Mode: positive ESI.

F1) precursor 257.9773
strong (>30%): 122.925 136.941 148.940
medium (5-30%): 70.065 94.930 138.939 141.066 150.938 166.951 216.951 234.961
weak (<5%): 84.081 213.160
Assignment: Reads as inorganic or metal-containing ion. It comes off at 0.2 min.

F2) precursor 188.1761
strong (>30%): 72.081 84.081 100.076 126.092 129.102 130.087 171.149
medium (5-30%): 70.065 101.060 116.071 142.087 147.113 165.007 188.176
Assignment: [M+H]+ of C9H21N3O; best candidate, uncertain: N1-Acetylspermidine, CC(=O)NCCCNCCCCN. It comes off at 0.2 min.
Chance of each structure for C9H21N3O [M+H]+: 64% N1-Acetylspermidine, CC(=O)NCCCNCCCCN | 3% N8-Acetylspermidine, CC(=O)NCCCCNCCCN | 33% none of these
Annotated peaks: 70.065 = C4H8N+ | 72.081 = C4H10N+ | 84.081 = C5H10N+ | 100.076 = C5H10NO+ (loss of C4H12N2) | 129.102 = C6H13N2O+ (loss of C3H9N) | 171.149 = C9H19N2O+ (loss of NH3) | 188.176 = C9H22N3O+ (precursor)

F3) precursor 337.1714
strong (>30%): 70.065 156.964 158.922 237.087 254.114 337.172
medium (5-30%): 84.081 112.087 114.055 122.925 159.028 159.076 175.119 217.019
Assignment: Likely formula C12H24N4O7 ([M+H]+, ion C12H25N4O7+). It comes off at 0.3 min.
Annotated peaks: 70.065 = C4H8N+ | 84.081 = C5H10N+ | 112.087 = C5H10N3+ | 114.055 = C5H8NO2+ | 159.028 = C4H5N3O4+• | 159.076 = C6H11N2O3+ | 175.119 = C6H15N4O2+ | 237.087 = C11H13N2O4+ | 254.114 = C11H16N3O4+ (loss of CH9NO3) | 337.172 = C12H25N4O7+ (precursor)

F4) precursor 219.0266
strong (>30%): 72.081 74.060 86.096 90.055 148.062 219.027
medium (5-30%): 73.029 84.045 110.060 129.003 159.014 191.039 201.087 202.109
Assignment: Low-mass fragments fit 90.055 C3H8NO2+, 84.045 C4H6NO+, 74.060 C3H8NO+, 73.029 C3H5O2+. Often a marker: 84.045 (glutamate or glutamine fragment); isomers are possible. It comes off at 0.3 min.

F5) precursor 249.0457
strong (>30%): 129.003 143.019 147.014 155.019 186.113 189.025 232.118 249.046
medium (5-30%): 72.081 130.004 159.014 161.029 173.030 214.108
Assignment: Precursor loses C2H4O2 to 189.025. It comes off at 0.3 min.

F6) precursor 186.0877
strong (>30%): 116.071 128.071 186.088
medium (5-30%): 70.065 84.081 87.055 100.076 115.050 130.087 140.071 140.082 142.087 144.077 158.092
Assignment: Ion formula probably C7H12N3O3+. It comes off at 0.3 min.
Chance of each structure for C7H11N3O3 [M+H]+: 11% N=C(N)C(=O)N1CCCC1C(=O)O (in silico) | 89% none of these
Annotated peaks: 70.065 = C4H8N+ | 84.081 = C5H10N+ | 87.055 = C3H7N2O+ (loss of C4H5NO2) | 100.076 = C5H10NO+ (loss of C2H2N2O2) | 115.050 = C4H7N2O2+ (loss of C3H5NO) | 116.071 = C5H10NO2+ (loss of C2H2N2O) | 128.071 = C6H10NO2+ (loss of CH2N2O) | 130.087 = C6H12NO2+ (loss of CN2O) | 140.082 = C6H10N3O+ (loss of CH2O2) | 144.077 = C5H10N3O2+ (loss of C2H2O) | 158.092 = C6H12N3O2+ (loss of CO) | 186.088 = C7H12N3O3+ (precursor)

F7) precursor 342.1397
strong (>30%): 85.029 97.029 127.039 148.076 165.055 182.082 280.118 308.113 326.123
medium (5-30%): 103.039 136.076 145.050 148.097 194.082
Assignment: Composition C12H24NO10+; not identified further. It comes off at 0.3 min.
Annotated peaks: 85.029 = C4H5O2+ | 97.029 = C5H5O2+ | 103.039 = C4H7O3+ | 127.039 = C6H7O3+ | 145.050 = C6H9O4+ | 165.055 = C9H9O3+ | 182.082 = C9H12NO3+ | 194.082 = C10H12NO3+

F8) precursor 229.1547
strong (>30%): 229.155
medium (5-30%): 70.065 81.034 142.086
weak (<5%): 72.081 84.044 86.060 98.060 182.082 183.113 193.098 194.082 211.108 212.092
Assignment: Likely formula C11H20N2O3 ([M+H]+, ion C11H21N2O3+). It comes off at 0.4 min.
Annotated peaks: 70.065 = C4H8N+ | 72.081 = C4H10N+ | 81.034 = C5H5O+ | 84.044 = C4H6NO+ | 86.060 = C4H8NO+ | 98.060 = C5H8NO+ | 142.086 = C7H12NO2+ (loss of C4H9NO) | 183.113 = C9H15N2O2+ (loss of C2H6O) | 229.155 = C11H21N2O3+ (precursor)

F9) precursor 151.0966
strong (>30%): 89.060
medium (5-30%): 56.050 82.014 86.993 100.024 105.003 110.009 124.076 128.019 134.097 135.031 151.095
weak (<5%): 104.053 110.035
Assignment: [M+H]+ of C6H14O4, probably Triethylene glycol, OCCOCCOCCO. Class: Organooxygen compounds. It comes off at 0.4 min.
Chance of each structure for C6H14O4 [M+H]+: 76% Triethylene glycol, OCCOCCOCCO | 24% none of these
Annotated peaks: 89.060 = C4H9O2+ (loss of C2H6O2) | 151.095 = C6H15O4+ (precursor)

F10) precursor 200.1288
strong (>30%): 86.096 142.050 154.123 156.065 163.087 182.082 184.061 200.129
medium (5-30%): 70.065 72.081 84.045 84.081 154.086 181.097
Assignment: Ion formula probably C10H18NO3+. A better scan would help confirm this. It comes off at 0.4 min.
Annotated peaks: 70.065 = C4H8N+ | 72.081 = C4H10N+ | 84.045 = C4H6NO+ | 84.081 = C5H10N+ | 86.096 = C5H12N+ | 142.050 = C6H8NO3+ (loss of C4H10) | 154.086 = C8H12NO2+ (loss of C2H6O) | 154.123 = C9H16NO+ (loss of CH2O2) | 156.065 = C7H10NO3+ (loss of C3H8) | 200.129 = C10H18NO3+ (precursor)

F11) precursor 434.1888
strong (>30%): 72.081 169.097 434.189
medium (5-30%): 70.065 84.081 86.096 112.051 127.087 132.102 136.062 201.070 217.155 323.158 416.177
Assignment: Likely formula C17H31N5O4S2 ([M+H]+, ion C17H32N5O4S2+). A better scan would help confirm this. It comes off at 0.4 min.
Annotated peaks: 70.065 = C4H8N+ | 72.081 = C4H10N+ | 84.081 = C5H10N+ | 86.096 = C5H12N+ | 112.051 = C4H6N3O+ | 127.087 = C6H11N2O+ | 132.102 = C6H14NO2+ | 136.062 = C5H6N5+ | 169.097 = C8H13N2O2+ | 217.155 = C10H21N2O3+ | 323.158 = C12H27N4O2S2+ | 434.189 = C17H32N5O4S2+ (precursor)

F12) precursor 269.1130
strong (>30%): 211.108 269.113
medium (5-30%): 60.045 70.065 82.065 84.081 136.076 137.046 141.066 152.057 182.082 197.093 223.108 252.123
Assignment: Likely Ser-Tyr, NC(CO)C(=O)NC(Cc1ccc(O)cc1)C(=O)O or a close isomer (C12H16N2O5, [M+H]+). Class: Carboxylic acids and derivatives. It comes off at 0.4 min.
Chance of each structure for C12H16N2O5 [M+H]+: 34% Ser-Tyr, NC(CO)C(=O)NC(Cc1ccc(O)cc1)C(=O)O | 66% none of these
Annotated peaks: 60.045 = C2H6NO+ | 70.065 = C4H8N+ | 82.065 = C5H8N+ | 84.081 = C5H10N+ | 136.076 = C8H10NO+ | 141.066 = C6H9N2O2+ | 182.082 = C9H12NO3+ (loss of C3H5NO2) | 197.093 = C9H13N2O3+ (loss of C3H4O2) | 211.108 = C10H15N2O3+ (loss of C2H2O2) | 223.108 = C11H15N2O3+ (loss of CH2O2) | 269.113 = C12H17N2O5+ (precursor)

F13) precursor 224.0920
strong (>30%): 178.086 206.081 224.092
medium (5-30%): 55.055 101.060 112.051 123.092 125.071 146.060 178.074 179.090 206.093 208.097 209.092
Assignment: Likely formula C11H13NO4 ([M+H]+, ion C11H14NO4+). It comes off at 0.4 min.
Annotated peaks: 55.055 = C4H7+ | 101.060 = C5H9O2+ | 146.060 = C9H8NO+ (loss of C2H6O3) | 178.086 = C10H12NO2+ (loss of CH2O2) | 206.081 = C11H12NO3+ (loss of H2O) | 224.092 = C11H14NO4+ (precursor)

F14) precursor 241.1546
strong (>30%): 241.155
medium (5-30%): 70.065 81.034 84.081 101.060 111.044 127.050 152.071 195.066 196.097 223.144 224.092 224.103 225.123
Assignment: Likely formula C12H17NO3 ([M+NH4]+, ion C12H21N2O3+). A better scan would help confirm this. It comes off at 0.4 min.
Chance of each structure for C12H17NO3 [M+NH4]+: 12% Rimiterol, Oc1ccc(C(O)C2CCCCN2)cc1O | 88% none of these
Annotated peaks: 70.065 = C4H8N+ | 81.034 = C5H5O+ | 84.081 = C5H10N+ | 101.060 = C5H9O2+ | 111.044 = C6H7O2+ | 127.050 = C5H7N2O2+ | 152.071 = C8H10NO2+ (loss of C4H11NO) | 196.097 = C10H14NO3+ (loss of C2H7N) | 223.144 = C12H19N2O2+ (loss of H2O) | 225.123 = C11H17N2O3+ (loss of CH4) | 241.155 = C12H21N2O3+ (precursor)

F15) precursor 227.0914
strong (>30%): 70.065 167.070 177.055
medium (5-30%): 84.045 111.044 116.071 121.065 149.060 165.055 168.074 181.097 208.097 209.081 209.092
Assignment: Precursor loses C2H4O2 to 167.070. Low-mass fragments fit 167.070 C9H11O3+, 121.065 C8H9O+, 116.071 C5H10NO2+, 111.044 C6H7O2+, 84.045 C4H6NO+, 70.065 C4H8N+. Often a marker: 84.045 (glutamate or glutamine fragment), 70.065 (proline immonium); isomers are possible. It comes off at 0.5 min.

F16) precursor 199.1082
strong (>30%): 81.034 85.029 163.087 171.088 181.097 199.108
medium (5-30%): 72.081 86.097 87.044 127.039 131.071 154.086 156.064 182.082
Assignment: Precursor loses NH3 to 182.082, H2O to 181.097, 2 H2O to 163.087, CH3NO to 154.086. Low-mass fragments fit 171.088 C6H11N4O2+, 154.086 C8H12NO2+, 131.071 C6H11O3+, 127.039 C6H7O3+, 87.044 C4H7O2+, 86.097 C5H12N+, 85.029 C4H5O2+, 81.034 C5H5O+, 72.081 C4H10N+. Often a marker: 86.097 (leucine or isoleucine immonium); isomers are possible. It comes off at 0.5 min.

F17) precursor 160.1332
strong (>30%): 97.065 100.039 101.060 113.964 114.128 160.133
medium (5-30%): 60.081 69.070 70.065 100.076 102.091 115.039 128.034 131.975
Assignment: Ion formula probably C8H18NO2+. It comes off at 0.5 min.
Annotated peaks: 60.081 = C3H10N+ | 69.070 = C5H9+ (loss of C3H9NO2) | 70.065 = C4H8N+ (loss of C4H10O2) | 97.065 = C6H9O+ (loss of C2H9NO) | 100.076 = C5H10NO+ (loss of C3H8O) | 101.060 = C5H9O2+ (loss of C3H9N) | 102.091 = C5H12NO+ (loss of C3H6O) | 114.128 = C7H16N+ (loss of CH2O2) | 160.133 = C8H18NO2+ (precursor)

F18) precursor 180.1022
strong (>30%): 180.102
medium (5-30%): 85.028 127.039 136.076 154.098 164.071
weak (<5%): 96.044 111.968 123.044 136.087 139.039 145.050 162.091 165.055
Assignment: Precursor loses H2O to 162.091. Ranked ion formulas (unconfirmed): C10H14NO2+ (score 0.72, explains 57%). Top candidate: [M+H]+ of C10H13NO2. Assuming C10H14NO2+: assigned ions: 164.071 C9H10NO2+, 162.091 C10H12NO+, 136.076 C8H10NO+, 123.044 C7H7O2+, 96.044 C5H6NO+, 85.028 C4H5O2+. It comes off at 0.5 min.

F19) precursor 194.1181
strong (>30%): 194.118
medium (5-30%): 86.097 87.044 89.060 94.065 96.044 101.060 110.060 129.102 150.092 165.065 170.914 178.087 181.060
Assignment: Likely formula C11H15NO2 ([M+H]+, ion C11H16NO2+). It comes off at 0.5 min.
Annotated peaks: 86.097 = C5H12N+ | 87.044 = C4H7O2+ | 94.065 = C6H8N+ | 96.044 = C5H6NO+ (loss of C6H10O) | 101.060 = C5H9O2+ (loss of C6H7N) | 110.060 = C6H8NO+ (loss of C5H8O) | 150.092 = C9H12NO+ (loss of C2H4O) | 178.087 = C10H12NO2+ (loss of CH4) | 194.118 = C11H16NO2+ (precursor)

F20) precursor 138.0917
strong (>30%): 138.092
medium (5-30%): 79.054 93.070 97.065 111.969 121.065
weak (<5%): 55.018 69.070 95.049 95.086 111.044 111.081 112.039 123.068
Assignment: Ion formula probably C8H12NO+. It comes off at 0.5 min.
Annotated peaks: 55.018 = C3H3O+ (loss of C5H9N) | 69.070 = C5H9+ (loss of C3H3NO) | 79.054 = C6H7+ (loss of C2H5NO) | 93.070 = C7H9+ (loss of CH3NO) | 95.049 = C6H7O+ (loss of C2H5N) | 95.086 = C7H11+ (loss of HNCO) | 97.065 = C6H9O+ (loss of C2H3N) | 111.081 = C7H11O+ (loss of HCN) | 121.065 = C8H9O+ (loss of NH3) | 123.068 = C7H9NO+• | 138.092 = C8H12NO+ (precursor)

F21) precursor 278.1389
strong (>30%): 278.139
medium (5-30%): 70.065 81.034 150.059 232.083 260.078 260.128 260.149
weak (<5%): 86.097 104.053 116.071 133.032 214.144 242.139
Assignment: Composition C15H20NO4+; not identified further. A better scan would help confirm this. It comes off at 0.5 min.
Annotated peaks: 70.065 = C4H8N+ | 81.034 = C5H5O+ | 86.097 = C5H12N+ | 116.071 = C5H10NO2+ | 260.128 = C15H18NO3+ (loss of H2O) | 278.139 = C15H20NO4+ (precursor)

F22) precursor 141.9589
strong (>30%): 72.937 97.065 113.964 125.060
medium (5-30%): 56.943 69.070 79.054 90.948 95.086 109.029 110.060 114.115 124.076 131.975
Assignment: Likely iron adduct ion: FeC3H4NO2+. It comes off at 0.5 min.

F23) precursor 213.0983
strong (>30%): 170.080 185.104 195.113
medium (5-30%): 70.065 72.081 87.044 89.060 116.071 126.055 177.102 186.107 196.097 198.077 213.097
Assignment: Ion formula probably C8H13N4O3+. It comes off at 0.5 min.
Chance of each structure for C8H12N4O3 [M+H]+: 39% CN(C=O)c1c(N)n(C)c(=O)n(C)c1=O | 61% none of these
Annotated peaks: 70.065 = C4H8N+ | 72.081 = C4H10N+ | 87.044 = C4H7O2+ | 89.060 = C4H9O2+ | 116.071 = C5H10NO2+ (loss of C3H3N3O) | 126.055 = C6H8NO2+ (loss of C2H5N3O) | 170.080 = C6H10N4O2+• | 185.104 = C7H13N4O2+ (loss of CO) | 213.097 = C8H13N4O3+ (precursor)

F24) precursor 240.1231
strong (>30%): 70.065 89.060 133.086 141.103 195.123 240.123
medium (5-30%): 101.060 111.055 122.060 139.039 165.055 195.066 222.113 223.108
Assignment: Ion formula probably C12H18NO4+. It comes off at 0.5 min.
Annotated peaks: 70.065 = C4H8N+ | 89.060 = C4H9O2+ | 101.060 = C5H9O2+ | 122.060 = C7H8NO+ | 133.086 = C6H13O3+ | 139.039 = C7H7O3+ | 165.055 = C9H9O3+ (loss of C3H9NO) | 195.066 = C10H11O4+ (loss of C2H7N) | 222.113 = C12H16NO3+ (loss of H2O) | 240.123 = C12H18NO4+ (precursor)

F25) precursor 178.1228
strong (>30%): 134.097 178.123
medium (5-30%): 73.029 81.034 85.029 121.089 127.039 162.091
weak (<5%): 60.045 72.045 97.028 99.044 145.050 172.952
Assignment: Low-mass fragments fit 134.097 C9H12N+, 81.034 C5H5O+, 72.045 C3H6NO+, 60.045 C2H6NO+. It comes off at 0.5 min.

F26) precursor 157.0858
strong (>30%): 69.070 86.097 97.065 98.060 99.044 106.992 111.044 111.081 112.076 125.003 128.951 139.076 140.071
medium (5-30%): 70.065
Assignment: Precursor loses H2O to 139.076, CH2O2 to 111.081, C2H6O to 111.044, C2H4O2 to 97.065. Low-mass fragments fit 139.076 C8H11O2+, 112.076 C6H10NO+, 111.081 C7H11O+, 111.044 C6H7O2+, 99.044 C5H7O2+, 98.060 C5H8NO+, 97.065 C6H9O+, 69.070 C5H9+. It comes off at 0.5 min.

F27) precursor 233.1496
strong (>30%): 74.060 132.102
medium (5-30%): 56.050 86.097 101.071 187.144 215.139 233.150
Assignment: Likely formula C10H20N2O4 ([M+H]+, ion C10H21N2O4+). Class: Carboxylic acids and derivatives. It comes off at 0.6 min.
Chance of each structure for C10H20N2O4 [M+H]+: 30% Threonylleucine, CC(C)CC(NC(=O)C(N)C(C)O)C(=O)O | 10% Thr-Ile, CCC(C)C(NC(=O)C(N)C(C)O)C(=O)O | 60% none of these
Annotated peaks: 56.050 = C3H6N+ | 74.060 = C3H8NO+ | 86.097 = C5H12N+ | 101.071 = C4H9N2O+ | 132.102 = C6H14NO2+ | 187.144 = C9H19N2O2+ (loss of CH2O2) | 215.139 = C10H19N2O3+ (loss of H2O) | 233.150 = C10H21N2O4+ (precursor)

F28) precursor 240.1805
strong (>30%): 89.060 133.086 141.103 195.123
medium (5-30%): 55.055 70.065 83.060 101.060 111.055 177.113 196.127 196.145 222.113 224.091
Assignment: Ion formula probably C10H26NO5+. It comes off at 0.6 min.
Annotated peaks: 55.055 = C4H7+ | 70.065 = C4H8N+ | 89.060 = C4H9O2+ | 101.060 = C5H9O2+ | 177.113 = C8H17O4+ (loss of C2H9NO) | 195.123 = C8H19O5+ (loss of C2H7N)

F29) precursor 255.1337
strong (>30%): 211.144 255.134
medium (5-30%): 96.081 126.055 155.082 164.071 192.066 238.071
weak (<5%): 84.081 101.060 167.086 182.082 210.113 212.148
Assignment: Likely formula C12H18N2O4 ([M+H]+, ion C12H19N2O4+). A better scan would help confirm this. It comes off at 0.6 min.
Annotated peaks: 84.081 = C5H10N+ | 96.081 = C6H10N+ | 101.060 = C5H9O2+ | 126.055 = C6H8NO2+ | 155.082 = C7H11N2O2+ | 164.071 = C9H10NO2+ (loss of C3H9NO2) | 182.082 = C9H12NO3+ (loss of C3H7NO) | 192.066 = C10H10NO3+ (loss of C2H9NO) | 210.113 = C11H16NO3+ (loss of CH3NO) | 211.144 = C11H19N2O2+ (loss of CO2) | 255.134 = C12H19N2O4+ (precursor)

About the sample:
Organism or sample type: Homo sapiens
MS platform: Q Exactive
Study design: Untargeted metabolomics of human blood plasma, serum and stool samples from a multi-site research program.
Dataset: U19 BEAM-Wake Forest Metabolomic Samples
Keywords: Serum, Plasma, Fecal
